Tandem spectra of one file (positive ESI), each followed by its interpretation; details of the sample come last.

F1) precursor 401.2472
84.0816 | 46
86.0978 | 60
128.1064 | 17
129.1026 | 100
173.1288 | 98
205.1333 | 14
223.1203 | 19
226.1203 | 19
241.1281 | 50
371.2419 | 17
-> By mass alone: 86.0978 C5H12N+, 84.0816 C5H10N+. Commonly read as 86.0978 (leucine or isoleucine immonium), 84.0816 (lysine or pipecolate immonium), though other structures fit. Formula: undetermined. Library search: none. Retention time: 2.7 min.

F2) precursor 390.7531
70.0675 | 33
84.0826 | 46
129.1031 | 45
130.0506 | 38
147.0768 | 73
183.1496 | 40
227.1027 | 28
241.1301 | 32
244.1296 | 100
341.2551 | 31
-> By mass alone: 147.0768 C5H11N2O3+, 130.0506 C5H8NO3+. Formula: undetermined. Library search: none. Retention time: 3.0 min.

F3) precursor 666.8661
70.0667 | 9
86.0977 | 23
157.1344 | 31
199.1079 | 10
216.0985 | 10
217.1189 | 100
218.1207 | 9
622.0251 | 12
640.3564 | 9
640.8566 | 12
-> By mass alone: 86.0977 C5H12N+. Commonly read as 86.0977 (leucine or isoleucine immonium), though other structures fit. Formula: undetermined. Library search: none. Retention time: 3.4 min.

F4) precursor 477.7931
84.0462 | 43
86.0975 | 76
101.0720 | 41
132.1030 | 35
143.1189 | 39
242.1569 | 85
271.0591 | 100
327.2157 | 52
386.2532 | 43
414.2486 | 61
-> By mass alone: 132.1030 C6H14NO2+, 101.0720 C4H9N2O+, 86.0975 C5H12N+. Commonly read as 86.0975 (leucine or isoleucine immonium), though other structures fit. Formula: undetermined. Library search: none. Retention time: 3.4 min.

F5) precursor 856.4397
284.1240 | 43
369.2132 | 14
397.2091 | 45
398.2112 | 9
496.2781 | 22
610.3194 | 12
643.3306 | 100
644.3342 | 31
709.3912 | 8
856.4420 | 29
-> Ion C37H62N9O14+, likely [M+H]+ of C37H61N9O14; structure open. Retention time: 3.2 min.
Structure candidates for C37H61N9O14 [M+H]+, most likely first: CCC(C)C(NC(=O)C(CCC(=O)O)NC(=O)CNC(=O)C1CCCN1C(=O)C(NC(=O)C(N)CC(N)=O)C(C)C)C(=O)NC(C(=O)NC(CCC(=O)O)C(=O)O)C(C)C (in silico), p=0.07 | CC(C)CC(NC(=O)C(CCC(=O)O)NC(=O)CNC(=O)C1CCCN1C(=O)C(NC(=O)C(N)CC(N)=O)C(C)C)C(=O)NC(C(=O)NC(CCC(=O)O)C(=O)O)C(C)C (in silico), p=0.04 | something else, p=0.89

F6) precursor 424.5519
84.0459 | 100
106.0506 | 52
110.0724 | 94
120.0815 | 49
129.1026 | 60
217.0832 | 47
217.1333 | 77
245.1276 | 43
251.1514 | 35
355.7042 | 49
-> By mass alone: 120.0815 C8H10N+, 106.0506 C3H8NO3+, 84.0459 C4H6NO+. Commonly read as 120.0815 (phenylalanine immonium), 84.0459 (glutamate or glutamine fragment), though other structures fit. Formula: undetermined. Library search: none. Retention time: 2.8 min.

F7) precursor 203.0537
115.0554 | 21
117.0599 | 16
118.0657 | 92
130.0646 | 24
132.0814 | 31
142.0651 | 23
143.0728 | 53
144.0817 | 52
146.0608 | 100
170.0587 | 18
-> Ion formula C7H8N4NaO2+; adduct and structure open. Another ion of the same compound would help confirm this. Much of the strong signal is not assigned to this ion. Retention time: 1.0 min.

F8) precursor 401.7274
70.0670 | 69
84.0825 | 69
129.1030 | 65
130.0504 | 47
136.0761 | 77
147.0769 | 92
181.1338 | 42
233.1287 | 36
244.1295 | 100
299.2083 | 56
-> By mass alone: 147.0769 C5H11N2O3+, 130.0504 C5H8NO3+. Formula: undetermined. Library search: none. Retention time: 2.7 min.

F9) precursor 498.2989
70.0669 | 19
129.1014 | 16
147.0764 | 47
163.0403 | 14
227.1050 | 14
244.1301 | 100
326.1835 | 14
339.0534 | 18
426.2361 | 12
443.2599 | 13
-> By mass alone: 147.0764 C5H11N2O3+. Formula: undetermined. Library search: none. Retention time: 3.1 min.

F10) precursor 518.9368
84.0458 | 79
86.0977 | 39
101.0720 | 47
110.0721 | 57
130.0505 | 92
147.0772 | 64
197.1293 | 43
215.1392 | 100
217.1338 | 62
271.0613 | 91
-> By mass alone: 147.0772 C5H11N2O3+, 130.0505 C5H8NO3+, 101.0720 C4H9N2O+, 86.0977 C5H12N+, 84.0458 C4H6NO+. Commonly read as 86.0977 (leucine or isoleucine immonium), 84.0458 (glutamate or glutamine fragment), though other structures fit. Formula: undetermined. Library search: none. Retention time: 3.1 min.

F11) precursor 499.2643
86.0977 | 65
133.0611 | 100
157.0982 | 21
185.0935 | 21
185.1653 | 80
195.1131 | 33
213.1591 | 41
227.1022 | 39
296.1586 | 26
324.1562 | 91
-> By mass alone: 86.0977 C5H12N+. Commonly read as 86.0977 (leucine or isoleucine immonium), though other structures fit. Formula: undetermined. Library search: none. Retention time: 3.2 min.

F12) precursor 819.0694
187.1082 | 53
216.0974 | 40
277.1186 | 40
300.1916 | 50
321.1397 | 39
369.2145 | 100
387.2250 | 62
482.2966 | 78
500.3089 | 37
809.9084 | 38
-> Formula: undetermined. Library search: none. Retention time: 3.3 min.

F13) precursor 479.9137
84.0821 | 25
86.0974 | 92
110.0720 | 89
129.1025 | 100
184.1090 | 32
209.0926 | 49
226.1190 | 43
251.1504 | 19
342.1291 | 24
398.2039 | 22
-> By mass alone: 86.0974 C5H12N+, 84.0821 C5H10N+. Commonly read as 86.0974 (leucine or isoleucine immonium), 84.0821 (lysine or pipecolate immonium), though other structures fit. Formula: undetermined. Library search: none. Retention time: 2.9 min.

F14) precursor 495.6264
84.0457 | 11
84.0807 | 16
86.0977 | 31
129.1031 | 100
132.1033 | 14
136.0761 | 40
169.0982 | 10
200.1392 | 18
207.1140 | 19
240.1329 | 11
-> By mass alone: 132.1033 C6H14NO2+, 86.0977 C5H12N+, 84.0807 C5H10N+, 84.0457 C4H6NO+. Commonly read as 86.0977 (leucine or isoleucine immonium), 84.0807 (lysine or pipecolate immonium), though other structures fit. Formula: undetermined. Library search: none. Retention time: 3.4 min.

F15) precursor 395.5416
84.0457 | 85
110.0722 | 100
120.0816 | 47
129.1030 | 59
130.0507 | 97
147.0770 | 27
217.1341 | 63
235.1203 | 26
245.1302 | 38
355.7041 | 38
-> By mass alone: 147.0770 C5H11N2O3+, 130.0507 C5H8NO3+, 120.0816 C8H10N+, 84.0457 C4H6NO+. Commonly read as 120.0816 (phenylalanine immonium), 84.0457 (glutamate or glutamine fragment), though other structures fit. Formula: undetermined. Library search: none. Retention time: 2.8 min.

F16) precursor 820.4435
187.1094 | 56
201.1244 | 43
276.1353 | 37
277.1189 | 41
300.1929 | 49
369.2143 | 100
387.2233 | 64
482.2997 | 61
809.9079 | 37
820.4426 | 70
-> Formula: undetermined. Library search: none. Retention time: 3.3 min.

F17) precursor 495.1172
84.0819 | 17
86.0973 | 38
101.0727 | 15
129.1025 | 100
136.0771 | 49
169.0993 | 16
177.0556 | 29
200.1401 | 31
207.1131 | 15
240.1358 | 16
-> By mass alone: 136.0771 C8H10NO+, 86.0973 C5H12N+, 84.0819 C5H10N+. Commonly read as 136.0771 (tyrosine immonium), 86.0973 (leucine or isoleucine immonium), 84.0819 (lysine or pipecolate immonium), though other structures fit. Formula: undetermined. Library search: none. Retention time: 3.4 min.

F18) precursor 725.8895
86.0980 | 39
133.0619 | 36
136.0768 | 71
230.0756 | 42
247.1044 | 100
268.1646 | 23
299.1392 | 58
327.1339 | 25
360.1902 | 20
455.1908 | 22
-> By mass alone: 136.0768 C8H10NO+, 86.0980 C5H12N+. Commonly read as 136.0768 (tyrosine immonium), 86.0980 (leucine or isoleucine immonium), though other structures fit. Formula: undetermined. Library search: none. Retention time: 3.2 min.

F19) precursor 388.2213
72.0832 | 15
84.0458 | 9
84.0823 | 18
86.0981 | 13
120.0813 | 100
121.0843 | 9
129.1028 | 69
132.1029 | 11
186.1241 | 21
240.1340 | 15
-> By mass alone: 120.0813 C8H10N+, 84.0823 C5H10N+, 84.0458 C4H6NO+. Commonly read as 120.0813 (phenylalanine immonium), 84.0823 (lysine or pipecolate immonium), though other structures fit. Formula: undetermined. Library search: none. Retention time: 3.0 min.

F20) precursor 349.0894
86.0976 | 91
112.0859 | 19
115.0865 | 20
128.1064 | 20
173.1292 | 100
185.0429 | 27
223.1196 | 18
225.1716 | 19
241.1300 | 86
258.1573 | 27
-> By mass alone: 115.0865 C5H11N2O+, 86.0976 C5H12N+. Commonly read as 86.0976 (leucine or isoleucine immonium), though other structures fit. Formula: undetermined. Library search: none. Retention time: 2.5 min.

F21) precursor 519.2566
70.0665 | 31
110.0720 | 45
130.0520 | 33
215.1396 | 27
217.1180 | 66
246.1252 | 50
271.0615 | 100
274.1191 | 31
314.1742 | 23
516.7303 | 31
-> By mass alone: 70.0665 C4H8N+. Commonly read as 70.0665 (proline immonium), though other structures fit. Formula: undetermined. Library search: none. Retention time: 3.1 min.

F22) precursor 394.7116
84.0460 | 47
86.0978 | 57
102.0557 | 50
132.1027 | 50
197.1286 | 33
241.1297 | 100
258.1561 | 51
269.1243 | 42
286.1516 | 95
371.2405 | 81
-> By mass alone: 102.0557 C4H8NO2+, 86.0978 C5H12N+. Commonly read as 86.0978 (leucine or isoleucine immonium), though other structures fit. Formula: undetermined. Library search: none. Retention time: 3.0 min.

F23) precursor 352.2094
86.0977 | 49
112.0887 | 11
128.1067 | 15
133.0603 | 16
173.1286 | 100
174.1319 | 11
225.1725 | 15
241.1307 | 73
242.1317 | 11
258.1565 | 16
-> By mass alone: 86.0977 C5H12N+. Commonly read as 86.0977 (leucine or isoleucine immonium), though other structures fit. Formula: undetermined. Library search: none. Retention time: 2.5 min.

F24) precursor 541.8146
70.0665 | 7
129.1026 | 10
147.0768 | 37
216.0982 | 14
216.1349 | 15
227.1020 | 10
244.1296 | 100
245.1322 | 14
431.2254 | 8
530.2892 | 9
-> By mass alone: 147.0768 C5H11N2O3+, 70.0665 C4H8N+. Formula: undetermined. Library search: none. Retention time: 3.1 min.

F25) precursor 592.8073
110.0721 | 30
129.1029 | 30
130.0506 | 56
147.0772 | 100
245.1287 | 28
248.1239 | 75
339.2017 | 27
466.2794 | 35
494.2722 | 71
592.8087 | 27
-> By mass alone: 147.0772 C5H11N2O3+, 130.0506 C5H8NO3+. Formula: undetermined. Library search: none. Retention time: 2.8 min.

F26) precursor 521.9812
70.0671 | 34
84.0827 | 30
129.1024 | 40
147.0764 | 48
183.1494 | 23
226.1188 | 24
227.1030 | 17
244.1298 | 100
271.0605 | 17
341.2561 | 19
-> Formula: undetermined. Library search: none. Retention time: 3.3 min.

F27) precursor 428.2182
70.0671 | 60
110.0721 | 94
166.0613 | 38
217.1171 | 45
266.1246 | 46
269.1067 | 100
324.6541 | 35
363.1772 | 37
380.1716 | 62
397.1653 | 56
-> Formula: undetermined. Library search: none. Retention time: 2.8 min.

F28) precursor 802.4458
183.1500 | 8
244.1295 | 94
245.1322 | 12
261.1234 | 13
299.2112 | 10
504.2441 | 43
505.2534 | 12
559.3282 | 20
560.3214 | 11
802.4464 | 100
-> Tentatively CC(NC(=O)C(N)CCCCN)C(=O)NC(C(=O)N1CCCC1C(=O)NC(Cc1ccc(O)cc1)C(=O)N1CCCC1C(=O)NC(CCC(N)=O)C(=O)O)C(C)C or a related isomer (C38H59N9O10, [M+H]+). Class: Carboxylic acids and derivatives. Retention time: 2.7 min.
Structure candidates for C38H59N9O10 [M+H]+, most likely first: CC(NC(=O)C(N)CCCCN)C(=O)NC(C(=O)N1CCCC1C(=O)NC(Cc1ccc(O)cc1)C(=O)N1CCCC1C(=O)NC(CCC(N)=O)C(=O)O)C(C)C, p=0.51 | CC(N)C(=O)NC(CCCCN)C(=O)NC(C(=O)N1CCCC1C(=O)NC(Cc1ccc(O)cc1)C(=O)N1CCCC1C(=O)NC(CCC(N)=O)C(=O)O)C(C)C (in silico), p=0.04 | something else, p=0.45
Peaks: m/z 802.4464 precursor | m/z 261.1234 C10H13N8O+ | m/z 183.1500 C10H19N2O+

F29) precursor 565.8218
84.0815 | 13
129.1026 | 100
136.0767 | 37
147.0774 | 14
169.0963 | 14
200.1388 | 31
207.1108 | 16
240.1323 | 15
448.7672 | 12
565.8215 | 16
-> By mass alone: 147.0774 C5H11N2O3+, 84.0815 C5H10N+. Formula: undetermined. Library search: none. Retention time: 2.7 min.

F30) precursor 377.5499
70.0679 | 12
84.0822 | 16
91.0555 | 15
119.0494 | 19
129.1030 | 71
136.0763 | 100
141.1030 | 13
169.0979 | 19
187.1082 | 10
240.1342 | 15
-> By mass alone: 91.0555 C7H7+, 84.0822 C5H10N+. Commonly read as 91.0555 (benzyl or tropylium), 84.0822 (lysine or pipecolate immonium), though other structures fit. Formula: undetermined. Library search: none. Retention time: 2.7 min.

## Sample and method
Source given for the study: food metagenome
Instrument: maXis
Preparation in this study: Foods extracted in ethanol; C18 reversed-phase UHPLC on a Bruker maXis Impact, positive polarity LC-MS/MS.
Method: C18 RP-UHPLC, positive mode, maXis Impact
Dose: 10x dilution
Extract: ethanol
Material: food
Project: FOOD Project - Plate 1
